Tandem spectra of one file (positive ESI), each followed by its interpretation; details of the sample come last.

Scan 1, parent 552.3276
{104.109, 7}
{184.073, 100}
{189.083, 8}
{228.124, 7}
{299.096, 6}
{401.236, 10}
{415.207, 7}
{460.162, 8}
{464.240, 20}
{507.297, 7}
Tentative composition C26H51NO9P+. (p = 0.58). It comes off at 5.0 min.
Peak assignments: 464.240 = C21H39NO8P+ | 415.207 = C17H36O9P+ | 228.124 = C11H18NO4+ | 184.073 = C5H15NO4P+

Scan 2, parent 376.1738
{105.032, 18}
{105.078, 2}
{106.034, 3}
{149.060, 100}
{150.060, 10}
Likely Triethylene glycol dibenzoate, O=C(OCCOCCOCCOC(=O)c1ccccc1)c1ccccc1 (C20H22O6, [M+NH4]+). Likely class: Benzene and substituted derivatives. This scan alone may not settle the call. (p = 0.90). It comes off at 5.7 min.
Chance of each structure for C20H22O6 [M+NH4]+: Triethylene glycol dibenzoate, O=C(OCCOCCOCCOC(=O)c1ccccc1)c1ccccc1 90% | not listed 10%
Peak assignments: 149.060 = C9H9O2+ (*CCOC(=O)c1ccccc1)

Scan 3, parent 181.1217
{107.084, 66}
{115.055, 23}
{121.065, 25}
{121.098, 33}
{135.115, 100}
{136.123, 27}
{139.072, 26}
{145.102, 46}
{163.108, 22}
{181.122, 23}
The ion is C11H17O2+. This scan alone may not settle the call. It comes off at 4.4 min.

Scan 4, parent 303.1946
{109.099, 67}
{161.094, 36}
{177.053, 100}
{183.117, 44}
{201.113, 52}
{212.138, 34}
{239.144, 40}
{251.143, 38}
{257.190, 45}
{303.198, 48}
The ion is C19H27O3+. It comes off at 4.5 min.

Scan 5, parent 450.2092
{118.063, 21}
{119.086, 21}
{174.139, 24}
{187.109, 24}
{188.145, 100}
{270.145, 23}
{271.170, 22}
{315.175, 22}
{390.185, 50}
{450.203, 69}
Losses from the precursor: C6H12O6 to 270.145. By mass alone: 119.086 C9H11+. It comes off at 5.1 min.

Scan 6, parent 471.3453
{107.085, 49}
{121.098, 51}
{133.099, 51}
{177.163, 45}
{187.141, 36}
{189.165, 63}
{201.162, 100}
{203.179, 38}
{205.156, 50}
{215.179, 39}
The ion is C30H47O4+. Much of the strong signal is not assigned to this ion. It comes off at 5.7 min.

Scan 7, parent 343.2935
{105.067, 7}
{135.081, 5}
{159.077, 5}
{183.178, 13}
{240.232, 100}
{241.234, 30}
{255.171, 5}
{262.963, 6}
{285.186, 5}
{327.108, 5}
Tentative composition C19H39N2O3+. Likely class: Carboxylic acids and derivatives. (p = 0.90). It comes off at 4.8 min.
Peak assignments: 240.232 = C15H30NO+ | 159.077 = C6H11N2O3+ | 135.081 = C9H11O+ | 105.067 = C3H9N2O2+

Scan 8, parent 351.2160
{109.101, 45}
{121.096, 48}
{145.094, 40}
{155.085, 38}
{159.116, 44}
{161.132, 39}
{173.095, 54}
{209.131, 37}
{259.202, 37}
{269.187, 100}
Likely formula C20H30O5 ([M+H]+, ion C20H31O5+). Much of the strong signal is not assigned to this ion. It comes off at 4.5 min.

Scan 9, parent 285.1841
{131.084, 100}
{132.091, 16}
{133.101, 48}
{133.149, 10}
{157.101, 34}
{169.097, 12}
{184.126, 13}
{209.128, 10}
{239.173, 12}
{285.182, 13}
The ion is C19H25O2+. Much of the strong signal is not assigned to this ion. It comes off at 4.9 min.

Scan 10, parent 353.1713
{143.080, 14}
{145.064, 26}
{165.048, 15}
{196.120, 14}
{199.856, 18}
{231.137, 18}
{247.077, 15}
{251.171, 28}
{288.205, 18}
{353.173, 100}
The ion is C20H26NaO4+. Another ion of the same compound would help confirm this. Much of the strong signal is not assigned to this ion. It comes off at 4.6 min.

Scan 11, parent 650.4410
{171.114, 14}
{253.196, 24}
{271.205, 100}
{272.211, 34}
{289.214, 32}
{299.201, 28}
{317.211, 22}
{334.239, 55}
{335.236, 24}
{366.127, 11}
Tentative composition C40H60NO6+. (p = 0.83). It comes off at 5.2 min.
Peak assignments: 335.236 = C24H31O+ | 334.239 = C20H32NO3+ | 317.211 = C20H29O3+ | 299.201 = C20H27O2+ | 289.214 = C19H29O2+ | 271.205 = C19H27O+ | 253.196 = C19H25+

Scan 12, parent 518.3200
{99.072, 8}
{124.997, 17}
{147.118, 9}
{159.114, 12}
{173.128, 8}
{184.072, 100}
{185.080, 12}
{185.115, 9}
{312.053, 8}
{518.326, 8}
Tentative composition C26H49NO7P+. This scan alone may not settle the call. (p = 0.71). It comes off at 5.5 min.
Peak assignments: 518.326 = precursor | 185.080 = C9H13O4+ | 184.072 = C5H15NO4P+

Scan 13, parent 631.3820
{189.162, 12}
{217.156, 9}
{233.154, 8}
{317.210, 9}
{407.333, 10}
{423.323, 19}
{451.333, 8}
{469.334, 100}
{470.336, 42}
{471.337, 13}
Tentative composition C36H55O9+. This scan alone may not settle the call. It comes off at 5.3 min.

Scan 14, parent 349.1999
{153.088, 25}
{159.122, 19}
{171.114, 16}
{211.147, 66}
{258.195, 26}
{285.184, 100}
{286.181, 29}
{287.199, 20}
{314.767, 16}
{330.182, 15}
Likely formula C20H28O5 ([M+H]+, ion C20H29O5+). It comes off at 4.7 min.

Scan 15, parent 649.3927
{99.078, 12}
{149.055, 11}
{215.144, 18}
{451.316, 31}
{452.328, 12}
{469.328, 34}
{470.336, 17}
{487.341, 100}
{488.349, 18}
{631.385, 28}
Tentative composition C36H57O10+. (p = 0.58). It comes off at 4.5 min.
Peak assignments: 631.385 = C36H55O9+ | 487.341 = C30H47O5+ | 469.328 = C30H45O4+ | 215.144 = C15H19O+

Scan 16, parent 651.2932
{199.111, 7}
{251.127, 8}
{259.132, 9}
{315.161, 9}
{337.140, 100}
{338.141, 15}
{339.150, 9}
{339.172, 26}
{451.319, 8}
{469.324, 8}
[2M+Na]+ of C19H22O4; best candidate, uncertain: CC(=O)c1ccc2c(c1)C(=O)CC1C(C)(C(=O)O)CCCC21C. Likely class: Prenol lipids. Another ion of the same compound would help confirm this. (p = 0.55). It comes off at 4.7 min.
Peak assignments: 315.161 = C19H23O4+ | 251.127 = C14H19O4+ | 199.111 = C14H15O+

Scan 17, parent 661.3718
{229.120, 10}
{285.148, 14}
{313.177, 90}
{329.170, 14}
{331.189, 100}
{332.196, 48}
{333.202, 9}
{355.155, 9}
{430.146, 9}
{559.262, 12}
Tentative composition C40H53O8+. (p = 0.63). It comes off at 4.6 min.
Peak assignments: 355.155 = C21H23O5+ | 331.189 = C20H27O4+ | 313.177 = C20H25O3+ | 285.148 = C18H21O3+

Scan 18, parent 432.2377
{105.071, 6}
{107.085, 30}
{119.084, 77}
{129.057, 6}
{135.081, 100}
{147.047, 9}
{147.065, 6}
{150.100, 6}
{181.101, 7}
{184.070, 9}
Likely formula C24H30O6 ([M+NH4]+, ion C24H34NO6+). (p = 0.84). It comes off at 5.4 min.
Chance of each structure for C24H30O6 [M+NH4]+: Eplerenone, COC(=O)C1C=C2CC(=O)CCC2(C)C23OC2CC2(C)C(CCC24CCC(=O)O4)C13 6% | Dimethyldibenzylidene sorbitol, Cc1ccc(C2OC3COC(c4ccc(C)c(C)c4)OC3C(C(O)CO)O2)cc1C 4% | not listed 90%
Peak assignments: 181.101 = C14H13+ | 147.065 = C6H11O4+ | 135.081 = C9H11O+ | 119.084 = C9H11+ | 107.085 = C8H11+ | 105.071 = C8H9+

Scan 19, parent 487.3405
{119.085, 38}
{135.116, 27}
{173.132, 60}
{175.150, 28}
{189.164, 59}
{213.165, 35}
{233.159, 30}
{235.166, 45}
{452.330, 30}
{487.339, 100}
The ion is C30H47O5+. It comes off at 4.8 min.

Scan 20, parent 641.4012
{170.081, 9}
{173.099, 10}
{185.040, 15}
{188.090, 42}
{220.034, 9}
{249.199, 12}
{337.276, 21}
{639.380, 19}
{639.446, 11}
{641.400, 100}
Tentative composition C36H58NaO8+. This scan alone may not settle the call. It comes off at 5.7 min.

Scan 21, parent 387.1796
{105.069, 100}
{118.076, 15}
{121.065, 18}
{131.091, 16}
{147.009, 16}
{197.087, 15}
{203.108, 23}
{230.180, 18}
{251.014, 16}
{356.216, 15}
Likely formula C22H26O6 ([M+H]+, ion C22H27O6+). Much of the strong signal is not assigned to this ion. It comes off at 5.0 min.

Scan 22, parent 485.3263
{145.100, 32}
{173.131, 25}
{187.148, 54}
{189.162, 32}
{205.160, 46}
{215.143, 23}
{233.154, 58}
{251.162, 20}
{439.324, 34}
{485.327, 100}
Likely formula C30H44O5 ([M+H]+, ion C30H45O5+). Likely class: Prenol lipids. (p = 0.88). It comes off at 5.0 min.
Peak assignments: 485.327 = precursor | 439.324 = C29H43O3+ | 251.162 = C15H23O3+ | 233.154 = C15H21O2+ | 215.143 = C15H19O+ | 205.160 = C14H21O+ | 189.162 = C14H21+ | 187.148 = C14H19+ | 173.131 = C13H17+

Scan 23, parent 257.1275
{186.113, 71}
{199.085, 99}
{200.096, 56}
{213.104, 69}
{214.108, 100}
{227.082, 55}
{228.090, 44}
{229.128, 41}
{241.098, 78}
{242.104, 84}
Tentative composition C15H17N2O2+. (p = 0.82). It comes off at 4.3 min.
Peak assignments: 241.098 = C14H13N2O2+ | 227.082 = C13H11N2O2+ | 213.104 = C13H13N2O+

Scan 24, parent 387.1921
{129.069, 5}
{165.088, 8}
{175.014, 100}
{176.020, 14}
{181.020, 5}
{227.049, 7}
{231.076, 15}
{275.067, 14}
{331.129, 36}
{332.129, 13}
Tentative composition C19H32O6P+. (p = 0.66). It comes off at 5.3 min.
Chance of each structure for C19H31O6P [M+H]+: CC(C)(C)c1ccc(OP2(=O)OCC(CO)(CO)CO2)c(C(C)(C)C)c1 (in silico) 18% | not listed 82%
Peak assignments: 331.129 = C15H24O6P+ | 275.067 = C11H16O6P+ | 231.076 = C10H16O4P+ | 175.014 = C6H8O4P+ | 129.069 = C10H9+

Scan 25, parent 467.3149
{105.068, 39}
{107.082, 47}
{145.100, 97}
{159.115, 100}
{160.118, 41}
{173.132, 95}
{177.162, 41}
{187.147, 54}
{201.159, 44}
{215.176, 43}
The ion is C30H43O4+. Another ion of the same compound would help confirm this. It comes off at 5.6 min.

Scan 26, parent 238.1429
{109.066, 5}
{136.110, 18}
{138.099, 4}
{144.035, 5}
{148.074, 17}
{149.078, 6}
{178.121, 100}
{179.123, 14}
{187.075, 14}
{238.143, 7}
Likely formula C13H19NO3 ([M+H]+, ion C13H20NO3+). This scan alone may not settle the call. (p = 0.83). It comes off at 4.7 min.
Peak assignments: 238.143 = precursor | 178.121 = C11H16NO+

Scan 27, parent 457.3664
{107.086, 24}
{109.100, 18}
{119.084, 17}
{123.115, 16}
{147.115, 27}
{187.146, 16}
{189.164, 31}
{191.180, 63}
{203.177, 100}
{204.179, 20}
The ion is C30H49O3+. Much of the strong signal is not assigned to this ion. It comes off at 5.7 min.

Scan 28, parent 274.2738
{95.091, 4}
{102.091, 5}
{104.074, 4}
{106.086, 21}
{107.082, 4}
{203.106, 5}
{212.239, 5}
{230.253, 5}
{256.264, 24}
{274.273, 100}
The ion is C16H36NO2+. It comes off at 5.0 min.

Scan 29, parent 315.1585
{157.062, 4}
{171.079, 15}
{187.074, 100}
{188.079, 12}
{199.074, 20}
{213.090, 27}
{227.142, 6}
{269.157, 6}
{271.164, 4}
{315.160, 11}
[M+H]+ of C19H22O4; best candidate, uncertain: CC(=O)c1ccc2c(c1)C(=O)CC1C(C)(C(=O)O)CCCC21C. Likely class: Prenol lipids. (p = 0.59). It comes off at 4.7 min.
Chance of each structure for C19H22O4 [M+H]+: CC(=O)c1ccc2c(c1)C(=O)CC1C(C)(C(=O)O)CCCC21C 59% | not listed 41%
Peak assignments: 315.160 = precursor | 227.142 = C16H19O+ | 213.090 = C14H13O2+ | 199.074 = C13H11O2+ | 187.074 = C12H11O2+ | 171.079 = C12H11O+

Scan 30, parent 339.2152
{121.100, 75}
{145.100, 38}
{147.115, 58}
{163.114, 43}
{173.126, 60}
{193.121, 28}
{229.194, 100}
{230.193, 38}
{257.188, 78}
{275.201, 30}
Tentative composition C19H31O5+. It comes off at 4.6 min.

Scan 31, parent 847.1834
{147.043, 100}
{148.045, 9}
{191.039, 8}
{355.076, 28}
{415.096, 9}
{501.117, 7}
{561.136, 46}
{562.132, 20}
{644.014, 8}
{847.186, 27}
[M+Na]+ of C43H36O17; a weak lead is CC(=O)OC1C(COC(=O)C=Cc2ccc(O)cc2)OC(Oc2c(-c3ccc(O)cc3)oc3cc(O)cc(O)c3c2=O)C(OC(=O)C=Cc2ccc(O)cc2)C1OC(C)=O or something close to it. Likely class: Flavonoids. (p = 0.52). It comes off at 5.3 min.
Chance of each structure for C43H36O17 [M+Na]+: CC(=O)OC1C(COC(=O)C=Cc2ccc(O)cc2)OC(Oc2c(-c3ccc(O)cc3)oc3cc(O)cc(O)c3c2=O)C(OC(=O)C=Cc2ccc(O)cc2)C1OC(C)=O 31% | CC(=O)OC1C(Oc2c(-c3ccc(O)cc3)oc3cc(O)cc(O)c3c2=O)OC(COC(=O)C=Cc2ccc(O)cc2)C(OC(=O)C=Cc2ccc(O)cc2)C1OC(C)=O 25% | CC(=O)OCC1OC(Oc2c(-c3ccc(O)cc3)oc3cc(O)cc(O)c3c2=O)C(OC(=O)C=Cc2ccc(O)cc2)C(OC(C)=O)C1OC(=O)C=Cc1ccc(O)cc1 10% | not listed 34%
Peak assignments: 847.186 = precursor | 147.043 = C9H7O2+

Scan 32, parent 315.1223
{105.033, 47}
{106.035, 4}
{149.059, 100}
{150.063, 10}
Likely Diethylene glycol dibenzoate, O=C(OCCOCCOC(=O)c1ccccc1)c1ccccc1 (C18H18O5, [M+H]+). This scan alone may not settle the call. (p = 0.83). It comes off at 5.6 min.
Chance of each structure for C18H18O5 [M+H]+: Diethylene glycol dibenzoate, O=C(OCCOCCOC(=O)c1ccccc1)c1ccccc1 83% | not listed 17%
Peak assignments: 149.059 = C9H9O2+ (*CCOC(=O)c1ccccc1) | 105.033 = C7H5O+ benzoyl

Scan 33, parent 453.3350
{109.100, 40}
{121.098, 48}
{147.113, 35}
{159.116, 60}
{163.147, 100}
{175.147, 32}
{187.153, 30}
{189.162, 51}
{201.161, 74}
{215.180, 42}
The ion is C30H45O3+. It comes off at 5.7 min.

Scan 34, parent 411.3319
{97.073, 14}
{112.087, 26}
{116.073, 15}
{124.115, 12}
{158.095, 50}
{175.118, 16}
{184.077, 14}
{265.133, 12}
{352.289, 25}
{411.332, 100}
Tentative composition C22H43N4O3+. It comes off at 5.5 min.

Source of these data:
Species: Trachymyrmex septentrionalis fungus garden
Instrument: maXis
Material: fungus garden
Method: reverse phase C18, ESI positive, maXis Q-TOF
Extract: dichloromethane-methanol 2:1
Latitude and longitude as deposited: 34.58 N, 78.45 W
Study: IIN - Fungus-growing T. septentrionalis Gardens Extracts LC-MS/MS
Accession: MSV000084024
